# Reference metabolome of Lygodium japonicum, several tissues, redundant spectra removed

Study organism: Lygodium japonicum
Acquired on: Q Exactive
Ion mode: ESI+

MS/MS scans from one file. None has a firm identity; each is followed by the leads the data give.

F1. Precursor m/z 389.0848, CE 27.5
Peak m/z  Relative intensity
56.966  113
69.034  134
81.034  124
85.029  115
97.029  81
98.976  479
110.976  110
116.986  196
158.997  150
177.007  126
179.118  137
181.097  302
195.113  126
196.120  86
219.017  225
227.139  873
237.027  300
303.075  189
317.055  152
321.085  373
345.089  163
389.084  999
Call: By mass alone: 97.029 C5H5O2+, 85.029 C4H5O2+, 81.034 C5H5O+. No confident formula. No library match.

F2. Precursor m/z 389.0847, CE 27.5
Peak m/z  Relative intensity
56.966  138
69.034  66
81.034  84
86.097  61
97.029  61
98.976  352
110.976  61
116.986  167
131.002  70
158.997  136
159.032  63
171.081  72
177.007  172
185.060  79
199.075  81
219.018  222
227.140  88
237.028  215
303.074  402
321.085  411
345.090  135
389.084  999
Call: By mass alone: 97.029 C5H5O2+, 86.097 C5H12N+, 81.034 C5H5O+. No confident formula. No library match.

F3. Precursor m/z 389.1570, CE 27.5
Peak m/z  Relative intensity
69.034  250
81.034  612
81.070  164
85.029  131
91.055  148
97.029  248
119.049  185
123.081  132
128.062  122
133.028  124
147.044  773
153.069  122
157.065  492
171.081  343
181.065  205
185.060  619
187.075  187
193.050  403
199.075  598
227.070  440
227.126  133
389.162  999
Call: By mass alone: 157.065 C11H9O+, 123.081 C8H11O+, 97.029 C5H5O2+, 91.055 C7H7+, 85.029 C4H5O2+, 81.070 C6H9+, 81.034 C5H5O+. Possible markers: 91.055 (benzyl or tropylium). No confident formula. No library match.

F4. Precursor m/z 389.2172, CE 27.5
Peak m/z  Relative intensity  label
69.034  283  C4H5O+
81.034  549  C5H5O+
81.071  131  C6H9+
85.029  211  C4H5O2+
91.055  203  C7H7+
93.070  139  C7H9+
95.050  315  C6H7O+
97.029  144  C5H5O2+
109.066  171  C7H9O+
119.050  265  C8H7O+
121.102  211  C9H13+
123.081  139  C8H11O+
129.070  162  C10H9+
147.044  999  C9H7O2+
157.065  581  C11H9O+
171.081  207  C12H11O+
181.065  216  C13H9O+
185.060  927  C12H9O2+
187.075  221  C12H11O2+
199.076  445  C13H11O2+
209.153  189
227.070  418
Call: Ion formula probably C19H33O8+.
Structure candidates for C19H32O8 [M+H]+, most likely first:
5a,6a-Epoxy-7E-megastigmene-3a,9e-diol 3-glucoside, CC(O)C=CC12OC1(C)CC(OC1OC(CO)C(O)C(O)C1O)CC2(C)C, p=0.21
9,13-Dihydroxy-4-megastigmen-3-one 9-glucoside, CC(CCC1C(CO)=CC(=O)CC1(C)C)OC1OC(CO)C(O)C(O)C1O, p=0.06
CC1=C(C=CC(C)OC2OC(CO)C(O)C(O)C2O)C(C)(C)CC(O)C1O, p=0.03
something else, p=0.70

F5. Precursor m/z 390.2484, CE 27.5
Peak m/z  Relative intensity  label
69.035  224  C4H5O+
71.056  300
76.923  198
97.065  522  C6H9O+
98.942  207
105.071  610  C8H9+
107.086  290  C8H11+
119.086  999  C9H11+
121.936  227
133.102  282  C10H13+
149.025  309  C8H5O3+
156.063  226
175.149  480  C13H19+
207.796  287
301.902  297
346.165  410
351.362  250
Call: Ion formula probably C19H36NO7+.
Structure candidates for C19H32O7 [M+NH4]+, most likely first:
CC1=CC(=O)CC(C)(C)C1CCC(C)OC1OC(CO)C(O)C(O)C1O, p=0.12
CC1=C(C=CC(C)O)C(C)(C)CC(OC2OC(CO)C(O)C(O)C2O)C1, p=0.05
CC1CC(OC2OC(CO)C(O)C(O)C2O)CC(C)(C)C1C=CCC=O, p=0.03
something else, p=0.80

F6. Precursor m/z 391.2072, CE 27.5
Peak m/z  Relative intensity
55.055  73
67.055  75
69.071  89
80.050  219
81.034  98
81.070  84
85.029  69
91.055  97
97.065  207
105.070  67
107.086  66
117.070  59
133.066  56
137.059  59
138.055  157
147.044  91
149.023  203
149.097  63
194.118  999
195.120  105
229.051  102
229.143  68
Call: By mass alone: 149.097 C10H13O+, 138.055 C7H8NO2+, 117.070 C9H9+, 107.086 C8H11+, 105.070 C8H9+, 97.065 C6H9O+, 91.055 C7H7+, 81.070 C6H9+, 81.034 C5H5O+, 80.050 C5H6N+. Tentative formulas, best first: C17H31N2O8+ (score 0.40, explains 67%). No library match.

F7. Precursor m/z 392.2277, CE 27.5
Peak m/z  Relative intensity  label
55.055  213  C4H7+
67.055  163  C5H7+
69.000  999
69.034  112  C4H5O+
79.055  166  C6H7+
81.071  945  C6H9+
87.045  125  C4H7O2+
91.055  352  C7H7+
93.070  274  C7H9+
95.086  243  C7H11+
97.065  171  C6H9O+
107.086  271  C8H11+
119.086  167  C9H11+
121.101  156  C9H13+
130.066  126
133.101  216  C10H13+
135.117  562  C10H15+
159.117  179  C12H15+
163.076  127  C10H11O2+
177.128  202  C12H17O+
195.139  712  C12H19O2+
348.179  240
Call: Likely formula C18H30O8 ([M+NH4]+, ion C18H34NO8+).

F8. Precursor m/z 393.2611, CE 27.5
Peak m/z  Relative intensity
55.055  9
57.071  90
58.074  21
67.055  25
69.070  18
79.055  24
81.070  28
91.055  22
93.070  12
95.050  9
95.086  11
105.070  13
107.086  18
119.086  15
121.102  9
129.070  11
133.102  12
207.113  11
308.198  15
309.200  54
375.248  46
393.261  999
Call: By mass alone: 133.102 C10H13+, 129.070 C10H9+, 121.102 C9H13+, 119.086 C9H11+, 107.086 C8H11+, 105.070 C8H9+, 95.086 C7H11+, 95.050 C6H7O+, 93.070 C7H9+, 91.055 C7H7+, 81.070 C6H9+, 79.055 C6H7+, 69.070 C5H9+, 67.055 C5H7+. Possible markers: 91.055 (benzyl or tropylium). No confident formula. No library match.

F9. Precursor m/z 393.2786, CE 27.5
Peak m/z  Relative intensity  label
67.055  400  C5H7+
79.055  448  C6H7+
81.071  639  C6H9+
91.055  557  C7H7+
93.070  755  C7H9+
95.050  490  C6H7O+
95.086  546  C7H11+
105.070  999  C8H9+
107.086  461  C8H11+
109.101  276  C8H13+
119.086  754  C9H11+
121.101  404  C9H13+
131.086  412  C10H11+
133.101  553  C10H13+
142.078  235  C11H10+•
143.086  309  C11H11+
145.101  654  C11H13+
147.117  235  C11H15+
157.101  446  C12H13+
159.117  374  C12H15+
169.101  219  C13H13+
171.117  233  C13H15+
Call: Likely formula C27H36O2 ([M+H]+, ion C27H37O2+). Class: Prenol lipids.
Structure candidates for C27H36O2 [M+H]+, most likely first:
3-hydroxy-10'-apo-alpha-carotenal, CC(C=CC=O)=CC=CC=C(C)C=CC=C(C)C=CC1C(C)=CC(O)CC1(C)C, p=0.37
something else, p=0.63

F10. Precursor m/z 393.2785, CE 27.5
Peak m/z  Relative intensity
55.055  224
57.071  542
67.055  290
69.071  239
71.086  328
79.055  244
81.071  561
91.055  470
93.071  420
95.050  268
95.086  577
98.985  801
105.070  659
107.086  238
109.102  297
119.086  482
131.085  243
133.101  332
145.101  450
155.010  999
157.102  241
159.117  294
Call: By mass alone: 157.102 C12H13+, 145.101 C11H13+, 133.101 C10H13+, 119.086 C9H11+, 109.102 C8H13+, 107.086 C8H11+, 105.070 C8H9+, 95.086 C7H11+, 95.050 C6H7O+, 93.071 C7H9+, 91.055 C7H7+, 81.071 C6H9+, 79.055 C6H7+. Possible markers: 91.055 (benzyl or tropylium). No confident formula. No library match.

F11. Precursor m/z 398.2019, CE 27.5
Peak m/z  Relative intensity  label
57.034  422  C3H5O+
61.029  121  C2H5O2+
69.034  354  C4H5O+
69.071  440  C5H9+
73.029  767  C3H5O2+
81.034  118  C5H5O+
85.029  999  C4H5O2+
87.081  105  C5H11O+
95.086  54  C7H11+
97.029  549  C5H5O2+
99.044  70  C5H7O2+
109.029  123  C6H5O2+
115.039  366  C5H7O3+
127.039  320  C6H7O3+
133.050  105  C5H9O4+
145.050  514  C6H9O4+
153.090  55  C9H13O2+
163.060  318  C6H11O5+
165.091  57  C10H13O2+
201.112  71  C10H17O4+
213.112  70  C11H17O4+
231.123  184  C11H19O5+
Call: [M+NH4]+ of C16H28O10; a weak lead is C=C(C)CCOC1OC(COC2OCC(O)C(O)C2O)C(O)C(O)C1O or something close to it. Class: Fatty Acyls.

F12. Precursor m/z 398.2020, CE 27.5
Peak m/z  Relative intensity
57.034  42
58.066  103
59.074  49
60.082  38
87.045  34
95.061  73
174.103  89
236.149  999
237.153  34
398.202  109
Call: Losses from the precursor: C6H10O5 to 236.149. By mass alone: 174.103 C10H12N3+, 95.061 C5H7N2+. No confident formula. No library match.

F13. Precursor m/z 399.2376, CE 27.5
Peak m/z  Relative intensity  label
71.050  185  C4H7O+
79.055  142  C6H7+
81.071  286  C6H9+
85.029  230  C4H5O2+
91.055  202  C7H7+
93.070  198  C7H9+
95.086  185  C7H11+
105.070  600  C8H9+
107.086  222  C8H11+
109.101  178  C8H13+
119.086  195  C9H11+
121.101  208  C9H13+
127.112  203  C8H15O+
131.086  171  C10H11+
133.101  999  C10H13+
137.096  144  C9H13O+
145.101  186  C11H13+
159.117  180  C12H15+
201.164  220  C15H21+
313.199  158
337.198  263
355.209  322
Call: Likely formula C21H34O7 ([M+H]+, ion C21H35O7+).

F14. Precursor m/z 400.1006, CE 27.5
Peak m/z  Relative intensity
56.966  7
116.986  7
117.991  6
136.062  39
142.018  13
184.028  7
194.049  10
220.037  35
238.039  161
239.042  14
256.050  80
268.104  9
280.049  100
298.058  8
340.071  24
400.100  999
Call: Losses from the precursor: C6H12O6 to 220.037. By mass alone: 136.062 C5H6N5+. Possible markers: 136.062 (protonated adenine). No confident formula. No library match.

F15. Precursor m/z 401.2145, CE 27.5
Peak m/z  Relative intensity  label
55.055  9  C4H7+
57.034  8  C3H5O+
67.055  18  C5H7+
69.071  12  C5H9+
79.055  19  C6H7+
81.034  25  C5H5O+
81.071  24  C6H9+
91.054  29  C7H7+
93.071  19  C7H9+
95.086  14  C7H11+
105.070  16  C8H9+
107.086  8  C8H11+
109.029  7  C6H5O2+
117.071  7  C9H9+
119.086  18  C9H11+
133.101  9  C10H13+
135.044  10  C8H7O2+
163.039  30  C9H7O3+
173.023  14
199.039  9  C12H7O3+
309.111  9
401.214  999  C16H29N6O6+ precursor
Call: Ion formula probably C16H29N6O6+. The call may need more than this one scan.

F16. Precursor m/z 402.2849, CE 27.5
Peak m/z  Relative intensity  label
55.055  685  C4H7+
67.055  918  C5H7+
69.071  999  C5H9+
79.055  619  C6H7+
81.034  336  C5H5O+
81.071  954  C6H9+
91.055  739  C7H7+
93.071  560  C7H9+
95.050  352  C6H7O+
95.086  528  C7H11+
97.102  574  C7H13+
105.070  679  C8H9+
107.086  719  C8H11+
109.102  384  C8H13+
117.071  329  C9H9+
125.096  470  C8H13O+
189.113  493  C9H17O4+
194.153  313
205.234  326
275.200  359
286.199  411
373.094  357
Call: Likely formula C21H36O6 ([M+NH4]+, ion C21H40NO6+).

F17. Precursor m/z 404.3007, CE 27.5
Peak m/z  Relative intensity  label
55.055  919  C4H7+
67.055  899  C5H7+
69.070  330  C5H9+
79.055  999  C6H7+
81.071  985  C6H9+
83.086  569  C6H11+
87.045  432  C4H7O2+
91.055  497  C7H7+
92.058  327
93.071  675  C7H9+
97.066  358  C6H9O+
97.102  657  C7H13+
105.070  368  C8H9+
107.086  536  C8H11+
117.070  463  C9H9+
119.085  579  C9H11+
125.096  590  C8H13O+
129.070  323  C10H9+
135.081  327  C9H11O+
189.112  387  C9H17O4+
368.232  719
386.239  790
Call: Likely formula C21H38O6 ([M+NH4]+, ion C21H42NO6+).

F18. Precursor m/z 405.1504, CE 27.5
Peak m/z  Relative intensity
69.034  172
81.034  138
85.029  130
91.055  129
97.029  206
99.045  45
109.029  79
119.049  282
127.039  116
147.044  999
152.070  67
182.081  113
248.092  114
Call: Tentative formulas, best first: C16H25N2O10+ (score 0.80, explains 82%). Top candidate: [M+H]+ of C16H24N2O10. Assuming C16H25N2O10+: assigned ions: 248.092 C13H14NO4+, 182.081 C9H12NO3+, 152.070 C8H10NO2+, 147.044 C9H7O2+, 127.039 C6H7O3+, 119.049 C8H7O+, 109.029 C6H5O2+, 99.045 C5H7O2+, 97.029 C5H5O2+, 91.055 C7H7+, 85.029 C4H5O2+, 81.034 C5H5O+, 69.034 C4H5O+. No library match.

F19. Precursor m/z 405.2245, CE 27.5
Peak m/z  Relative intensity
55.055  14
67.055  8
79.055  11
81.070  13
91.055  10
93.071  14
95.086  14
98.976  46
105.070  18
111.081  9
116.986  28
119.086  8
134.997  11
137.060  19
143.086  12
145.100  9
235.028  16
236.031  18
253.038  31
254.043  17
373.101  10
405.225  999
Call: By mass alone: 143.086 C11H11+, 119.086 C9H11+, 111.081 C7H11O+, 105.070 C8H9+, 95.086 C7H11+, 93.071 C7H9+, 91.055 C7H7+, 81.070 C6H9+, 79.055 C6H7+. Possible markers: 91.055 (benzyl or tropylium). No confident formula. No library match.

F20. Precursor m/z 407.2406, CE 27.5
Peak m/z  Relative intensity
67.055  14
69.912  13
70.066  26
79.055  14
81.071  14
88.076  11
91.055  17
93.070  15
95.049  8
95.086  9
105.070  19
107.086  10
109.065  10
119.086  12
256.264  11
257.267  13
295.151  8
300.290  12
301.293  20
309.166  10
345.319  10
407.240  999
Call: By mass alone: 119.086 C9H11+, 109.065 C7H9O+, 107.086 C8H11+, 105.070 C8H9+, 95.086 C7H11+, 95.049 C6H7O+, 93.070 C7H9+, 91.055 C7H7+, 88.076 C4H10NO+, 81.071 C6H9+, 79.055 C6H7+, 67.055 C5H7+. Possible markers: 91.055 (benzyl or tropylium). No confident formula. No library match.

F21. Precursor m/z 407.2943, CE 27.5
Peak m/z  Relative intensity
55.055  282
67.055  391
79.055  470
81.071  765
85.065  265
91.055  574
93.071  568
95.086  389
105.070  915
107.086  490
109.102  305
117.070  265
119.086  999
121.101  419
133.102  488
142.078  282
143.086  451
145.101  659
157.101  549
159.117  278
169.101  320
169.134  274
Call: Tentative formulas, best first: C28H39O2+ (score 0.86, explains 84%). Assuming C28H39O2+: assigned ions: 169.101 C13H13+, 159.117 C12H15+, 157.101 C12H13+, 145.101 C11H13+, 143.086 C11H11+, 133.102 C10H13+, 121.101 C9H13+, 119.086 C9H11+, 117.070 C9H9+, 109.102 C8H13+, 107.086 C8H11+, 105.070 C8H9+, 95.086 C7H11+, 93.071 C7H9+, 91.055 C7H7+, 85.065 C5H9O+, 81.071 C6H9+, 79.055 C6H7+, 67.055 C5H7+, 55.055 C4H7+. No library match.

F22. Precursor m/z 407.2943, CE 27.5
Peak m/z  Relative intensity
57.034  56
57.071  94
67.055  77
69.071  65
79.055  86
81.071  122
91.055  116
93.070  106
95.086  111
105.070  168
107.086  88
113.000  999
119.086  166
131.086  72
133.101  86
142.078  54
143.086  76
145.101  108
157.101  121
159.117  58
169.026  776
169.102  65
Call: By mass alone: 169.102 C13H13+, 157.101 C12H13+, 145.101 C11H13+, 143.086 C11H11+, 133.101 C10H13+, 131.086 C10H11+, 119.086 C9H11+, 107.086 C8H11+, 105.070 C8H9+, 95.086 C7H11+, 93.070 C7H9+, 91.055 C7H7+, 81.071 C6H9+, 79.055 C6H7+. No confident formula. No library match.
